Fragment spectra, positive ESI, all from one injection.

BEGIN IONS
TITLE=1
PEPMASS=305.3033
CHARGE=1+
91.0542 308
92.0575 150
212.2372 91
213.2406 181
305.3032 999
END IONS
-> Composition C21H38N+; not identified further. Class: Benzene and substituted derivatives. The selected precursor is its M+1 isotope peak. Estimated probability 0.98. Retention 588 s.

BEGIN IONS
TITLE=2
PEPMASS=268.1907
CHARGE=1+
95.0856 47 C7H11+
96.0808 264 C6H10N+
98.0965 65 C6H12N+
109.1012 107 C8H13+
114.0914 141 C6H12NO+
119.0856 105 C9H11+
126.0914 94 C7H12NO+
133.1007 41 C10H13+
137.0961 617 C9H13O+
147.1170 57 C11H15+
151.0574 60
163.0577 455
172.1246 195 C13H16+•
173.1327 43 C13H17+
177.0733 270
187.1485 43 C14H19+
191.1429 103 C13H19O+
201.1592 92
205.1051 129
208.0863 42
215.1437 54 C15H19O+
223.1152 999
233.1539 151 C15H21O2+
250.1359 43
250.1802 903 C15H24NO2+
251.1642 180 C15H23O3+
END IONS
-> Composition C15H26NO3+; not identified further. Estimated probability 1.00. Retention 482 s.

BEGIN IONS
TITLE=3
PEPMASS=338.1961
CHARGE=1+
81.0701 92 C6H9+
85.0648 54 C5H9O+
91.0542 717 C7H7+
93.0699 59 C7H9+
95.0490 54 C6H7O+
95.0855 106 C7H11+
107.0857 55 C8H11+
109.1012 155 C8H13+
111.0441 163 C6H7O2+
111.0803 55 C7H11O+
119.0855 75 C9H11+
121.1014 71
124.0062 68
127.0754 64 C7H11O2+
131.0856 56 C10H11+
135.1168 72 C10H15+
137.0960 53 C9H13O+
145.1015 63 C11H13+
147.1168 66 C11H15+
149.0960 53 C10H13O+
153.1272 82 C10H17O+
163.1117 229 C11H15O+
173.0962 62 C12H13O+
181.1223 299 C11H17O2+
191.1067 404 C12H15O2+
199.1327 232 C11H19O3+
209.1171 130 C12H17O3+
210.2216 317
213.1482 217 C12H21O3+
227.1279 511 C12H19O4+
246.1986 94
275.2025 74
302.2848 999
303.1964 111
320.2279 110
321.2044 74
END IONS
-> Likely formula C18H24O5 ([M+NH4]+, ion C18H28NO5+). Estimated probability 0.97. Retention 577 s.

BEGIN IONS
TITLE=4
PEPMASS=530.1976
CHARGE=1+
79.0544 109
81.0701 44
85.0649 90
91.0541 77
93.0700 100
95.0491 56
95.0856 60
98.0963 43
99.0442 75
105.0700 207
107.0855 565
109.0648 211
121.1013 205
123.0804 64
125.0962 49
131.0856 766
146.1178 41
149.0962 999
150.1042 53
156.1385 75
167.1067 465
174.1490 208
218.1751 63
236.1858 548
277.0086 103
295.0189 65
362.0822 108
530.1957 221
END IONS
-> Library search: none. Formula candidates: C22H32N3O12+ (97% of fragment height); C34H28NO5+ (94% of fragment height). If right, neutral C22H31N3O12, [M+H]+. If C22H32N3O12+: peaks explained: 362.0822 C12H16N3O10+, 295.0189 C11H7N2O8+, 236.1858 C11H26NO4+, 218.1751 C11H24NO3+, 174.1490 C9H20NO2+, 167.1067 C10H15O2+, 156.1385 C9H18NO+, 149.0962 C10H13O+, 146.1178 C7H16NO2+, 131.0856 C10H11+, 125.0962 C8H13O+, 123.0804 C8H11O+, 109.0648 C7H9O+, 107.0855 C8H11+, 105.0700 C8H9+, 99.0442 C5H7O2+, 98.0963 C6H12N+, 95.0856 C7H11+, 95.0491 C6H7O+, 93.0700 C7H9+, 91.0541 C7H7+, 85.0649 C5H9O+, 81.0701 C6H9+, 79.0544 C6H7+. Retention 392 s.

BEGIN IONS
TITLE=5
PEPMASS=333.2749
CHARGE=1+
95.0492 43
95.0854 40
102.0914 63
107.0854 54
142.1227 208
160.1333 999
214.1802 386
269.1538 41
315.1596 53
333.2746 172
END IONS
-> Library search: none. Formula candidates: C17H37N2O4+ (85% of fragment height). If C17H37N2O4+: fragment formulas: 214.1802 C12H24NO2+, 160.1333 C8H18NO2+, 142.1227 C8H16NO+, 107.0854 C8H11+, 102.0914 C5H12NO+, 95.0854 C7H11+, 95.0492 C6H7O+. Retention 393 s.

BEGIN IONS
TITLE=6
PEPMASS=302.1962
81.0701 57 C6H9+
91.0543 56 C7H7+
95.0855 66 C7H11+
109.1012 46 C8H13+
183.1381 999 C11H19O2+
240.0969 45
257.0995 72
284.2939 153
END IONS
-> Tentative composition C15H28NO5+. This ion alone may not settle the call. Estimated probability 0.87. Retention 582 s.

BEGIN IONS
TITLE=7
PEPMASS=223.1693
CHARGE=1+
81.0700 56 C6H9+
93.0699 67 C7H9+
95.0855 106 C7H11+
97.0649 108 C6H9O+
105.0698 53 C8H9+
107.0855 313 C8H11+
109.0649 64 C7H9O+
109.1012 96 C8H13+
119.0857 47 C9H11+
121.1013 171
125.0961 67 C8H13O+
133.1012 121 C10H13+
135.0804 268 C9H11O+
135.1168 106 C10H15+
145.1012 111 C11H13+
147.1168 48 C11H15+
149.0961 43 C10H13O+
151.0577 101
151.1118 74 C10H15O+
157.1014 55 C12H13+
159.1169 106 C12H15+
162.0497 45
163.0576 644
163.1119 53 C11H15O+
163.1481 999 C12H19+
165.1275 74 C11H17O+
172.1246 250 C13H16+•
176.0655 81
177.0733 390
177.1637 111 C13H21+
187.1481 251 C14H19+
205.1040 102
205.1220 54
205.1587 530 C14H21O+
223.1683 192 C14H23O2+ precursor
END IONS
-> Likely formula C14H22O2 ([M+H]+, ion C14H23O2+). Estimated probability 0.87. Retention 496 s.

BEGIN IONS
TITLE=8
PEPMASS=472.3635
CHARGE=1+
81.0700 83 C6H9+
83.0491 84 C5H7O+
85.0648 92 C5H9O+
93.0698 104 C7H9+
95.0493 103 C6H7O+
95.0855 131 C7H11+
97.0650 90 C6H9O+
99.0439 226 C5H7O2+
105.0698 79 C8H9+
107.0858 163 C8H11+
109.0648 139 C7H9O+
109.1012 92 C8H13+
113.0596 59 C6H9O2+
114.1278 999
119.0857 103 C9H11+
121.0646 71 C8H9O+
121.1014 122
123.0807 111 C8H11O+
123.1169 76 C9H15+
125.0963 80 C8H13O+
131.0858 63 C10H11+
133.1008 70 C10H13+
135.0807 105 C9H11O+
137.0965 56 C9H13O+
140.1071 73
145.1016 57 C11H13+
147.1170 94 C11H15+
149.0966 111 C10H13O+
153.0910 121 C9H13O2+
159.1170 56 C12H15+
161.1325 135 C12H17+
167.1069 81 C10H15O2+
169.1231 63 C10H17O2+
219.1752 89 C15H23O+
265.1427 73
309.1705 171
END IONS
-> Tentative composition C26H50NO6+. The call may need more than this one scan. Estimated probability 0.78. Retention 531 s.

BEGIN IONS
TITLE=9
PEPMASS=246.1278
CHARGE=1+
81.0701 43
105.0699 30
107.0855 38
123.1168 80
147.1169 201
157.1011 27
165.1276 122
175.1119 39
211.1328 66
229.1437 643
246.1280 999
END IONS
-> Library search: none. No confident formula. Small ions: 123.1168 C9H15+, 107.0855 C8H11+, 81.0701 C6H9+. Retention 420 s.

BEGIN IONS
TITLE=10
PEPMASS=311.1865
81.0701 49 C6H9+
93.0700 40 C7H9+
95.0856 103 C7H11+
99.0441 63 C5H7O2+
100.0757 215
105.0700 116 C8H9+
107.0855 49 C8H11+
108.0570 62
109.0649 105 C7H9O+
117.1021 46
119.0856 800 C9H11+
123.0804 246 C8H11O+
137.0959 40 C9H13O+
145.0396 102
147.0805 230 C10H11O+
165.0912 133 C10H13O2+
166.0989 465 C10H14O2+•
183.1014 43 C10H15O3+
238.0976 999
311.1867 262 C17H27O5+ precursor
END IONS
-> Tentative composition C17H27O5+. A better scan would help confirm this. Estimated probability 0.88. Retention 412 s.

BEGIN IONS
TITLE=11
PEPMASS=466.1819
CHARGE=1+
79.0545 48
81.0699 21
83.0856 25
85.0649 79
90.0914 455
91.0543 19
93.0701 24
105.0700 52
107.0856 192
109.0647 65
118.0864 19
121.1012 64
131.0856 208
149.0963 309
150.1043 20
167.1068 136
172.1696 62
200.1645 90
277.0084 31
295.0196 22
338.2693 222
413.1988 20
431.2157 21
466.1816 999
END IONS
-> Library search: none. No confident formula. Small ions: 172.1696 C10H22NO+, 167.1068 C10H15O2+, 149.0963 C10H13O+, 131.0856 C10H11+, 109.0647 C7H9O+, 107.0856 C8H11+, 105.0700 C8H9+, 93.0701 C7H9+, 90.0914 C4H12NO+, 85.0649 C5H9O+, 83.0856 C6H11+, 79.0545 C6H7+. Retention 407 s.

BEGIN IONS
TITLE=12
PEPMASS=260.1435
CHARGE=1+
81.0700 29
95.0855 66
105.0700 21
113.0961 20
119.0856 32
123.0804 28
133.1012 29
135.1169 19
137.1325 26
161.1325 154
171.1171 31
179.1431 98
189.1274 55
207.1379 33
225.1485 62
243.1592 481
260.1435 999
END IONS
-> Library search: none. No confident formula. Small ions: 137.1325 C10H17+, 123.0804 C8H11O+, 95.0855 C7H11+, 81.0700 C6H9+. Retention 472 s.

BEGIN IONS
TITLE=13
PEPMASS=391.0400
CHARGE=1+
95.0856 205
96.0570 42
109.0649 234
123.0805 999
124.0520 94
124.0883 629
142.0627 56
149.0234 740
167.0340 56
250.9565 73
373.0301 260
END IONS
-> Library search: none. Formula candidates: C16H16BrN4O3+ (92% of fragment height). Mass differences fit H2O to 373.0301. Small ions: 123.0805 C8H11O+, 109.0649 C7H9O+, 95.0856 C7H11+. Retention 376 s.

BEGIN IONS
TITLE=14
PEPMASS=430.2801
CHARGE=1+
81.0700 52 C6H9+
87.0442 471 C4H7O2+
89.0597 56 C4H9O2+
93.0701 53 C7H9+
95.0492 66 C6H7O+
103.0391 999 C4H7O3+
107.0856 88 C8H11+
109.0649 72 C7H9O+
119.0856 57 C9H11+
121.0649 131 C8H9O+
127.0754 61 C7H11O2+
133.0649 181 C9H9O+
133.1013 52 C10H13+
135.0805 194 C9H11O+
147.0807 109 C10H11O+
149.0961 145 C10H13O+
151.0757 82 C9H11O2+
161.0961 180 C11H13O+
163.1116 66 C11H15O+
165.0911 55 C10H13O2+
175.1118 165 C12H15O+
187.1114 133 C13H15O+
189.1273 131 C13H17O+
193.1218 68 C12H17O2+
205.1220 66 C13H17O2+
207.1379 100 C13H19O2+
219.1388 95 C14H19O2+
223.1328 60 C13H19O3+
237.1484 69 C14H21O3+
275.1646 86
279.1602 115
293.1750 228
311.1490 277
325.1649 749
339.1806 882
395.2455 81
END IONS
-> Tentative composition C22H40NO7+. Estimated probability 0.75. Retention 544 s.

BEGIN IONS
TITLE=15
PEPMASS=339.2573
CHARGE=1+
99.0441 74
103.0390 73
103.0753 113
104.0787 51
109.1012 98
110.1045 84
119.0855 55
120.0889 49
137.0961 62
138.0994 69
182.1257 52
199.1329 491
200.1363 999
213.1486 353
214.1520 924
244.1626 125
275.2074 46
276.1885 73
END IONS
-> Tentative composition C16H36NO6+. The selected precursor is its M+1 isotope peak. Retention 563 s.

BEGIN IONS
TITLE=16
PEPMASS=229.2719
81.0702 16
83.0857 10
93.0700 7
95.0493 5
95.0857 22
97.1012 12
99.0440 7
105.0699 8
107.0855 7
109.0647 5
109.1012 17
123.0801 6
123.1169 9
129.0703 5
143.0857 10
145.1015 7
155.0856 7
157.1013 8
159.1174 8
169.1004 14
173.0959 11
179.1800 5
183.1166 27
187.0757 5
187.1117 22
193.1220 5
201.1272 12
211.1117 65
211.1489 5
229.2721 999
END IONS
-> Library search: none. No confident formula. Retention 549 s.

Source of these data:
Source given for the study: environmental samples
MS platform: Q Exactive
Study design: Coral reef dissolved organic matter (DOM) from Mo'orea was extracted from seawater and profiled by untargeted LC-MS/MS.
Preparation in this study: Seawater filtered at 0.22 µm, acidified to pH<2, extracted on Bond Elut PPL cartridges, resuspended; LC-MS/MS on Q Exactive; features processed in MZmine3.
Setting: coral reef, Mo'orea
Method: Q Exactive LC-MS/MS, PPL extract
Material: seawater DOM (PPL extract)
Dataset: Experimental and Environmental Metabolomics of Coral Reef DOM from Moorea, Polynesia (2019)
